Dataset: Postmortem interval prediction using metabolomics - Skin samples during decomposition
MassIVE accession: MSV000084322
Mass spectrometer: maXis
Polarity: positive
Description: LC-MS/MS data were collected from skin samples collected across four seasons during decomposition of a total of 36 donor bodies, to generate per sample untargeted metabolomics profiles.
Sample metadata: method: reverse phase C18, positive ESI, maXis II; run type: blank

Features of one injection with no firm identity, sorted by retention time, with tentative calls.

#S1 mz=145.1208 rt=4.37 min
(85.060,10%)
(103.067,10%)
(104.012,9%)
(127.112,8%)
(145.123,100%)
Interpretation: Tentative composition C8H17O2+. A better scan would help confirm this.

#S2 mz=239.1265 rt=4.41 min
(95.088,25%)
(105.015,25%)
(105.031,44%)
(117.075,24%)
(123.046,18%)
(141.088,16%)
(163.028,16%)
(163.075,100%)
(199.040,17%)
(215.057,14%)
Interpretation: Composition C13H19O4+; not identified further. A better scan would help confirm this. Much of the strong signal is not assigned to this ion.

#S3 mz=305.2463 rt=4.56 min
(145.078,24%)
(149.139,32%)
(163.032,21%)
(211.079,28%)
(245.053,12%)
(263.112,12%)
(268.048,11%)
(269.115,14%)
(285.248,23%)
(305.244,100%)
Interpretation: Composition C18H34NaO2+; not identified further. This ion alone may not settle the call.

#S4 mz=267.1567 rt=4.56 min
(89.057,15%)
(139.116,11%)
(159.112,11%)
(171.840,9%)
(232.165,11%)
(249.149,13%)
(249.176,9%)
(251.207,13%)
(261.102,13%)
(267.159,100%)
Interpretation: Tentative composition C15H23O4+. A better scan would help confirm this.

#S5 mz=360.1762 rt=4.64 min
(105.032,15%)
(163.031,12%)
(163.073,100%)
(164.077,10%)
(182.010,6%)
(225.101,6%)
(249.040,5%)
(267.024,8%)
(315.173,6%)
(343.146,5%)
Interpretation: Tentative composition C20H26NO5+. A better scan would help confirm this. Much of the strong signal is not assigned to this ion.

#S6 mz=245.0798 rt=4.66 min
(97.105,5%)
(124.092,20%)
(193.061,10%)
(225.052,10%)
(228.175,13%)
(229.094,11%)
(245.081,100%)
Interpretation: Tentative composition C12H14NaO4+. This ion alone may not settle the call.

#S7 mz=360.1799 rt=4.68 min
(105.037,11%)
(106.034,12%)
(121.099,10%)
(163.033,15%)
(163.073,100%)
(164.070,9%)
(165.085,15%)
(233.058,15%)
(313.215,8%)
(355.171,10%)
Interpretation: Tentative composition C20H26NO5+. A better scan would help confirm this. Much of the strong signal is not assigned to this ion.

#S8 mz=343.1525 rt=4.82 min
(91.053,3%)
(105.033,12%) C7H5O+
(106.040,4%)
(163.075,100%) C10H11O2+
(164.069,13%)
(194.981,3%)
(326.008,3%)
(339.108,2%)
(341.102,3%)
(341.270,4%)
Interpretation: [M+H]+ of C20H22O5; best candidate, uncertain: Di(propylene glycol) dibenzoate, CC(COCC(C)OC(=O)c1ccccc1)OC(=O)c1ccccc1. Class: Benzene and substituted derivatives.
Structure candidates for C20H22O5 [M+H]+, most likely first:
Di(propylene glycol) dibenzoate, CC(COCC(C)OC(=O)c1ccccc1)OC(=O)c1ccccc1 (0.59)
2-(2-benzoyloxypropoxy)propyl benzoate, CC(COC(=O)c1ccccc1)OCC(C)OC(=O)c1ccccc1 (0.11)
3-(3-benzoyloxypropoxy)propyl benzoate, O=C(OCCCOCCCOC(=O)c1ccccc1)c1ccccc1 (0.10)
2-(1-benzoyloxypropan-2-yloxy)propyl benzoate, CC(COC(=O)c1ccccc1)OC(C)COC(=O)c1ccccc1 (0.09)
not listed (0.11)
